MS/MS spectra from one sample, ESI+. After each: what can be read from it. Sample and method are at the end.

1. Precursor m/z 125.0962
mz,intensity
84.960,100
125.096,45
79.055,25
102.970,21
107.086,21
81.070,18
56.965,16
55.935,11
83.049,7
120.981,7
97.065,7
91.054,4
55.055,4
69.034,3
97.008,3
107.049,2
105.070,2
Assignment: Ion C8H13O+, likely [M+H]+ of C8H12O; structure open. Much of the strong signal is not assigned to this ion. RT 1.9 min.

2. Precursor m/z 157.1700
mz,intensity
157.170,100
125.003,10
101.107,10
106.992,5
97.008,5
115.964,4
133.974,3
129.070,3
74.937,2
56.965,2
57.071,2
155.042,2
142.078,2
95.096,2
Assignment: Neutral losses: C4H8 to 101.107. Low-mass fragments fit 101.107 C5H13N2+. RT 2.9 min.

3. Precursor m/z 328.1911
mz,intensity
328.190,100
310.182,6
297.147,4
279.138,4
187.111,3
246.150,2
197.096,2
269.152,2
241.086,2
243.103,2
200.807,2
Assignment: The ion is C20H26NO3+. RT 3.0 min.

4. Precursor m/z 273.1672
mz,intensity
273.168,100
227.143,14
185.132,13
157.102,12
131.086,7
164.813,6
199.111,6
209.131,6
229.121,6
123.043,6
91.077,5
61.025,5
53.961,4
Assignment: The ion is C12H26NaO5+. This ion alone may not settle the call. RT 2.9 min.

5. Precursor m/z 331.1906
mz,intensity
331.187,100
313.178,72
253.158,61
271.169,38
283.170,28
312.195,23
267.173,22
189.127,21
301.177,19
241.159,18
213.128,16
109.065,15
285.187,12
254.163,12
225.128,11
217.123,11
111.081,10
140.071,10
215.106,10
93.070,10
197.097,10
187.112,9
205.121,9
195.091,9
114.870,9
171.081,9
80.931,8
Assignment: Neutral losses: C2H4O2 to 271.169, CH2O2 + H2O to 267.173. Low-mass fragments fit 140.071 C7H10NO2+, 111.081 C7H11O+, 109.065 C7H9O+, 93.070 C7H9+. RT 2.9 min.

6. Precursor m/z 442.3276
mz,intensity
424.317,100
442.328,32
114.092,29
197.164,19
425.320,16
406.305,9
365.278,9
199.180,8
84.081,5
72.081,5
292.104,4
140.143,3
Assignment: Best ion formula, uncertain: C23H44N3O5+. RT 3.1 min.
Assigned peaks: 442.328 C23H44N3O5+ precursor | 424.317 C23H42N3O4+ | 199.180 C11H23N2O+ | 197.164 C11H21N2O+ | 114.092 C6H12NO+ | 84.081 C5H10N+ | 72.081 C4H10N+

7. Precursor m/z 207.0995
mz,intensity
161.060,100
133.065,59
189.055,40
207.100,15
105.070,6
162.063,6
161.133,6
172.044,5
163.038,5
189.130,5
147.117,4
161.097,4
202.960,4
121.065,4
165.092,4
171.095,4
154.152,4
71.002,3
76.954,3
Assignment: No annotation. RT 2.5 min.

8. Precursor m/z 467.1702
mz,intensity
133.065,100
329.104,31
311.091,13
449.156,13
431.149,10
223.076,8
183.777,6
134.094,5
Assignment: Neutral losses: 2 H2O to 431.149. Tentative formulas, best first: C23H29N2NaO5P+, score 0.58. If right, neutral C23H29N2O5P, [M+Na]+. Under C23H29N2NaO5P+: peaks explained: 329.104 C15H19N2NaO3P+, 223.076 C15H11O2+, 134.094 C7H13NNa+, 133.065 C9H9O+. RT 3.2 min.

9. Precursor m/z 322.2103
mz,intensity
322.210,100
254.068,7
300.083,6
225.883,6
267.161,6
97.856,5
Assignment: Best ion formula, uncertain: C15H29N3NaO3+. This ion alone may not settle the call. RT 2.4 min.

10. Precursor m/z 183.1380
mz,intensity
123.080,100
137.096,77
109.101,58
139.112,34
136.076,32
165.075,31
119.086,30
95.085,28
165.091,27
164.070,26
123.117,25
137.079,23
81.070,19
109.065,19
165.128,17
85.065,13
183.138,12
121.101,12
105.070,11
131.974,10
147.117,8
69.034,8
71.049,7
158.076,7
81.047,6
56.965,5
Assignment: Ion C11H19O2+, likely [M+H]+ of C11H18O2; structure open. RT 2.8 min.
Assigned peaks: 183.138 C11H19O2+ precursor | 165.128 C11H17O+ | 147.117 C11H15+ | 139.112 C9H15O+ | 137.096 C9H13O+ | 123.117 C9H15+ | 123.080 C8H11O+ | 121.101 C9H13+ | 119.086 C9H11+ | 109.101 C8H13+ | 109.065 C7H9O+ | 105.070 C8H9+ | 95.085 C7H11+ | 85.065 C5H9O+ | 81.070 C6H9+ | 71.049 C4H7O+ | 69.034 C4H5O+
Structure candidates for C11H18O2 [M+H]+, most likely first: 4-(2-hydroxyethyl)-3,5,5-trimethylcyclohex-2-en-1-one, CC1=CC(=O)CC(C)(C)C1CCO 7% | 4-Hydroxy-4-methyl-7-decenoic acid gamma-lactone, CCC=CCCC1(C)CCC(=O)O1 4% | other 89%

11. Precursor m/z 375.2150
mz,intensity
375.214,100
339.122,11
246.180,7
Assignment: Best ion formula, uncertain: C20H32NaO5+. May be an in-source fragment. RT 3.3 min.

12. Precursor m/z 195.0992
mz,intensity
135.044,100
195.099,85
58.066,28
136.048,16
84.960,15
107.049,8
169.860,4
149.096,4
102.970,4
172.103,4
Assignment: Low-mass fragments fit 58.066 C3H8N+. RT 2.0 min.

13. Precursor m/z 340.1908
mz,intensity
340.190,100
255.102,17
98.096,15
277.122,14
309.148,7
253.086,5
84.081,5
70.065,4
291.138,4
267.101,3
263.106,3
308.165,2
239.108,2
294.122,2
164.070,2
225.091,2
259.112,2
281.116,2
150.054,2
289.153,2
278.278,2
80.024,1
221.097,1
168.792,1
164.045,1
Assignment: Neutral losses: CH5N to 309.148, CH4O to 308.165. Tentative formulas, best first: C21H26NO3+, score 0.88. Under C21H26NO3+: fragments: 309.148 C20H21O3+, 308.165 C20H22NO2+, 291.138 C20H19O2+, 277.122 C19H17O2+, 267.101 C17H15O3+, 263.106 C18H15O2+, 259.112 C19H15O+, 255.102 C16H15O3+, 253.086 C16H13O3+, 225.091 C15H13O2+, 221.097 C16H13O+, 164.070 C9H10NO2+, 150.054 C8H8NO2+, 98.096 C6H12N+, 84.081 C5H10N+, 70.065 C4H8N+. RT 3.3 min.

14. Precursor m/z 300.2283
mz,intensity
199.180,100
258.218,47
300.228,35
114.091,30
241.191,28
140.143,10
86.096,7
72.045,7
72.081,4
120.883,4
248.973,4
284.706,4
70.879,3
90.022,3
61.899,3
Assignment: Ion C15H30N3O3+, likely [M+H]+ of C15H29N3O3; structure open. Class: Carboxylic acids and derivatives. RT 2.4 min.
Assigned peaks: 300.228 C15H30N3O3+ precursor | 258.218 C13H28N3O2+ | 241.191 C13H25N2O2+ | 199.180 C11H23N2O+ | 140.143 C9H18N+ | 114.091 C6H12NO+ | 86.096 C5H12N+ | 72.081 C4H10N+ | 72.045 C3H6NO+

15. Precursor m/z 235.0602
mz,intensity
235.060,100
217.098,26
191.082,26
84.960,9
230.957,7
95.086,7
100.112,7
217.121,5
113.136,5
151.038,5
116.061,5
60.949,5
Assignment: Not annotated. RT 2.9 min.

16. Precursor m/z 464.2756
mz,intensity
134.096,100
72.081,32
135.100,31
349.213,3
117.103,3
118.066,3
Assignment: Best ion formula, uncertain: C24H38N3O6+. This ion alone may not settle the call. RT 3.3 min.
Assigned peaks: 134.096 C9H12N+ | 72.081 C4H10N+

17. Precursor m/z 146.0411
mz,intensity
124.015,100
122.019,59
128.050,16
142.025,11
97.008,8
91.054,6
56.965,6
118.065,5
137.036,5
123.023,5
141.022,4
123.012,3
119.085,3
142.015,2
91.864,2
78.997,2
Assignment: Unknown. RT 2.3 min.

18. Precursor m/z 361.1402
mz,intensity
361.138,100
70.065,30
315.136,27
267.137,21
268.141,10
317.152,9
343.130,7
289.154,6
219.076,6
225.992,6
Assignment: Neutral losses: H2O to 343.130, CH2O2 to 315.136. Low-mass fragments fit 70.065 C4H8N+. Commonly read as 70.065 (proline immonium), though other structures fit. Tentative formulas, best first: C13H26N2NaO6S+, score 0.16. RT 3.0 min.

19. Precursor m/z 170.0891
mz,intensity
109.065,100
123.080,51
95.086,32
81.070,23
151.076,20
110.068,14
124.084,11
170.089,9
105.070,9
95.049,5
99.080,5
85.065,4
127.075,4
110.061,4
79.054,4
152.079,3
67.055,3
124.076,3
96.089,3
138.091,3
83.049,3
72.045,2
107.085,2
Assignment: Low-mass fragments fit 95.086 C7H11+. RT 2.1 min.

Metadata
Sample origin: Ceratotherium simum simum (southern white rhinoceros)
MS platform: Q Exactive
Sample metadata: health: healthy; sex: male; method: C18 reverse phase, positive ESI, Q Exactive; material: feces; extract: methanol-water (1:1)
Data set: SD Zoo - Rhino fecal samples 2019
